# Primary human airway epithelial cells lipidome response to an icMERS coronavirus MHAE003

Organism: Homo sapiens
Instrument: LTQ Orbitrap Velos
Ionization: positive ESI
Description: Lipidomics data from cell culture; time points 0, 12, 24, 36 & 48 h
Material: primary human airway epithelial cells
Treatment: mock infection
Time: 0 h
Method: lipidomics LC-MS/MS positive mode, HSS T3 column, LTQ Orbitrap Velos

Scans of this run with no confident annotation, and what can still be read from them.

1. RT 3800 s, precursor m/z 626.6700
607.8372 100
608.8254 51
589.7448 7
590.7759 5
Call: Likely inorganic or metal-containing ion. Estimated probability 0.65.

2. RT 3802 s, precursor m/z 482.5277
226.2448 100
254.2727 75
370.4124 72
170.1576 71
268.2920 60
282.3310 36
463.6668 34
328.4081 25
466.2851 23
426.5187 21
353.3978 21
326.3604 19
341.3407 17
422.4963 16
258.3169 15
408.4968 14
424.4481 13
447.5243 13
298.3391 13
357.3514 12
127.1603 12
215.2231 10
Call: The ion is C32H68NO+. This scan alone may not settle the call. Much of the strong signal is not assigned to this ion.

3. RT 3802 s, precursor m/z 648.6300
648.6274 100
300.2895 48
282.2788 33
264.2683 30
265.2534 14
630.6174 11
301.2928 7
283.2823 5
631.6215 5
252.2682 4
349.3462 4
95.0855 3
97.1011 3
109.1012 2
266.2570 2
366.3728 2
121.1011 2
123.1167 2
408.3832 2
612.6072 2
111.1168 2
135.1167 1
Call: Likely the lipid Cer 42:1;O3 (C42H83NO4, [M+H-H2O]+). Estimated probability 0.80.
Peak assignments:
648.6274 = C42H82NO3+ (precursor)
630.6174 = C42H80NO2+ (loss of H2O)
366.3728 = C24H48NO+
349.3462 = C24H45O+
300.2895 = C18H38NO2+
282.2788 = C18H36NO+
265.2534 = C18H33O+
264.2683 = C18H34N+
252.2682 = C17H34N+
109.1012 = C8H13+
97.1011 = C7H13+
95.0855 = C7H11+

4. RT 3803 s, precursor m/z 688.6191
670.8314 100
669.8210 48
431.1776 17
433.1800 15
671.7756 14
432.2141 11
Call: Likely inorganic or metal-containing ion. Estimated probability 0.65.

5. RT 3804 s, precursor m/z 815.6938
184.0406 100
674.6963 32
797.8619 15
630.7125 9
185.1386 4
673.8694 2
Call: Tentative composition C47H96N2O6P+. This scan alone may not settle the call.

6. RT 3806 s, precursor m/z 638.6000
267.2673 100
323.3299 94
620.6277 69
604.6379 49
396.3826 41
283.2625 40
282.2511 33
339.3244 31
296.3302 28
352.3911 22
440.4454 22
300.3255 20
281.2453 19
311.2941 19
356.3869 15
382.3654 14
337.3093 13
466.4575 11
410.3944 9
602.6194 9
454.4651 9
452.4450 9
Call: No formula scored well. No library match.

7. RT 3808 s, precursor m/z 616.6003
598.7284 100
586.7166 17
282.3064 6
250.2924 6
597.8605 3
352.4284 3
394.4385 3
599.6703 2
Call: The ion is C41H78NO2+. This scan alone may not settle the call. Much of the strong signal is not assigned to this ion.

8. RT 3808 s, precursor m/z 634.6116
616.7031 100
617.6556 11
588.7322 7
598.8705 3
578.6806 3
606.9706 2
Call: Likely inorganic or metal-containing ion. Estimated probability 0.65.

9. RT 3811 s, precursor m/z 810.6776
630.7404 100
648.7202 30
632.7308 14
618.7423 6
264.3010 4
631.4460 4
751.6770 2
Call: Tentative composition C48H92NO8+. This scan alone may not settle the call. Much of the strong signal is not assigned to this ion.

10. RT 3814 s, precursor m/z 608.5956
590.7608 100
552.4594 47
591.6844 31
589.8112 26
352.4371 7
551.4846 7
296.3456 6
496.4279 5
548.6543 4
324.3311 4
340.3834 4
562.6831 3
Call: Likely inorganic or metal-containing ion. Estimated probability 0.80.

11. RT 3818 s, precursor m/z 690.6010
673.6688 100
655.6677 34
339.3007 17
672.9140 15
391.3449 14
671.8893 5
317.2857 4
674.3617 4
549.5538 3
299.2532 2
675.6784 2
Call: The ion is C43H80NO5+. This scan alone may not settle the call. Much of the strong signal is not assigned to this ion.

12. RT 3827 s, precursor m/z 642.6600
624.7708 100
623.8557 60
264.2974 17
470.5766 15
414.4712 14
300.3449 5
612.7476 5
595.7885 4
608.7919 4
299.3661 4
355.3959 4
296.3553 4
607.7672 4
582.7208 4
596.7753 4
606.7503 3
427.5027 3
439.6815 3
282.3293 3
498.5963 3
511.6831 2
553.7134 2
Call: Likely inorganic or metal-containing ion. Estimated probability 0.65.

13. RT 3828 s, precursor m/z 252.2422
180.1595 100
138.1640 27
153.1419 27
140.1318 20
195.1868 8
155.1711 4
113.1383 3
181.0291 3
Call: Tentative composition C15H30N3+. This scan alone may not settle the call. Much of the strong signal is not assigned to this ion.

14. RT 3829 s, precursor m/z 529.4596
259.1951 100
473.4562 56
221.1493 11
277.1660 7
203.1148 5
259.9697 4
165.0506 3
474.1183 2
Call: The ion is C35H61O3+. This scan alone may not settle the call. Much of the strong signal is not assigned to this ion.

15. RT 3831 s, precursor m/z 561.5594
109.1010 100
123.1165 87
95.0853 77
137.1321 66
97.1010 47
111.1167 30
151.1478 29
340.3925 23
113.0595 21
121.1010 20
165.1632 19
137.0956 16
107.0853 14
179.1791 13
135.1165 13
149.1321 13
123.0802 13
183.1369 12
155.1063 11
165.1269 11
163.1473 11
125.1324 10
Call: Likely formula C38H72O2 ([M+H]+, ion C38H73O2+). Estimated probability 0.77.
Peak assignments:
183.1369 = C11H19O2+
179.1791 = C13H23+
165.1632 = C12H21+
165.1269 = C11H17O+
163.1473 = C12H19+
155.1063 = C9H15O2+
151.1478 = C11H19+
149.1321 = C11H17+
137.1321 = C10H17+
137.0956 = C9H13O+
135.1165 = C10H15+
125.1324 = C9H17+
123.1165 = C9H15+
123.0802 = C8H11O+
121.1010 = C9H13+
113.0595 = C6H9O2+
111.1167 = C8H15+
109.1010 = C8H13+
107.0853 = C8H11+
97.1010 = C7H13+
95.0853 = C7H11+

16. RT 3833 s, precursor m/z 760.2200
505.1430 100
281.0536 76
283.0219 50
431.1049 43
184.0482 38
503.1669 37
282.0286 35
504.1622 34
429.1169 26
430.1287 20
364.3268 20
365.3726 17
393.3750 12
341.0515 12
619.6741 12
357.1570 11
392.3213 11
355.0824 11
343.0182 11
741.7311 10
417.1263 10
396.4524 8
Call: Likely siloxane background ion. This scan alone may not settle the call. Estimated probability 0.93.

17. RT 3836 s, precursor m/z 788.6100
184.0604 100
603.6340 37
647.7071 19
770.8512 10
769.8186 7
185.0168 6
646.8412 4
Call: A weak lead: PC 36:1, C44H86NO8P, [M+H]+. This scan alone may not settle the call. Estimated probability 0.67.
Peak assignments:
184.0604 = C8H10NO4+

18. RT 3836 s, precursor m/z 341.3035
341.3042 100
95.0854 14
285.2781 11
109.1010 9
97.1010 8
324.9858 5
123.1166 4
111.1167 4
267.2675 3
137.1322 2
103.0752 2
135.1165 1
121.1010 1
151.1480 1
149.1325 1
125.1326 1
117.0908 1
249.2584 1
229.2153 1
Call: Likely the lipid MG 18:0 (C21H42O4, [M+H-H2O]+). Estimated probability 0.83.
Peak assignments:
341.3042 = C21H41O3+ (precursor)
285.2781 = C18H37O2+ (loss of C3H4O)
267.2675 = C18H35O+ (loss of C3H6O2)
249.2584 = C18H33+ (loss of C3H8O3)
229.2153 = C14H29O2+
151.1480 = C11H19+
149.1325 = C11H17+
137.1322 = C10H17+
135.1165 = C10H15+
125.1326 = C9H17+
123.1166 = C9H15+
121.1010 = C9H13+
117.0908 = C6H13O2+
111.1167 = C8H15+
109.1010 = C8H13+
103.0752 = C5H11O2+
97.1010 = C7H13+
95.0854 = C7H11+

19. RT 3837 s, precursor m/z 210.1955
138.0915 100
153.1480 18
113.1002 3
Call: The ion is C12H24N3+. This scan alone may not settle the call. Much of the strong signal is not assigned to this ion.

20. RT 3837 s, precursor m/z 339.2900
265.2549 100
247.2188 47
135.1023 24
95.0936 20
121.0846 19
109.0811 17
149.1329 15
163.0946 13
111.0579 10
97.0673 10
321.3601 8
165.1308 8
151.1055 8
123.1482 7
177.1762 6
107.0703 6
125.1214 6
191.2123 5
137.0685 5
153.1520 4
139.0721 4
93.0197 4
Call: Low-mass fragments fit 149.1329 C11H17+, 107.0703 C4H11O3+. No formula scored well. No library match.

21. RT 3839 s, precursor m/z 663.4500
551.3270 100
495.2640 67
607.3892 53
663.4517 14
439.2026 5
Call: [M+H]+ of C42H63O4P, probably Tris(2,4-di-tert-butylphenyl)phosphate, CC(C)(C)c1ccc(OP(=O)(Oc2ccc(C(C)(C)C)cc2C(C)(C)C)Oc2ccc(C(C)(C)C)cc2C(C)(C)C)c(C(C)(C)C)c1. Estimated probability 0.80.
Ranked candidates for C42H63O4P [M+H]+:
0.80 Tris(2,4-di-tert-butylphenyl)phosphate, CC(C)(C)c1ccc(OP(=O)(Oc2ccc(C(C)(C)C)cc2C(C)(C)C)Oc2ccc(C(C)(C)C)cc2C(C)(C)C)c(C(C)(C)C)c1
0.04 tris(3,5-ditert-butylphenyl) phosphate, CC(C)(C)c1cc(OP(=O)(Oc2cc(C(C)(C)C)cc(C(C)(C)C)c2)Oc2cc(C(C)(C)C)cc(C(C)(C)C)c2)cc(C(C)(C)C)c1
0.16 other
Peak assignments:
663.4517 = C42H64O4P+ (precursor)
607.3892 = C38H56O4P+ (loss of C4H8)
551.3270 = C34H48O4P+
495.2640 = C30H40O4P+
439.2026 = C26H32O4P+

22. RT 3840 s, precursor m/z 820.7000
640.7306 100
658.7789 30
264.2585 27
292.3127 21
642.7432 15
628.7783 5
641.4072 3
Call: The ion is C50H94NO7+. This scan alone may not settle the call. Much of the strong signal is not assigned to this ion.
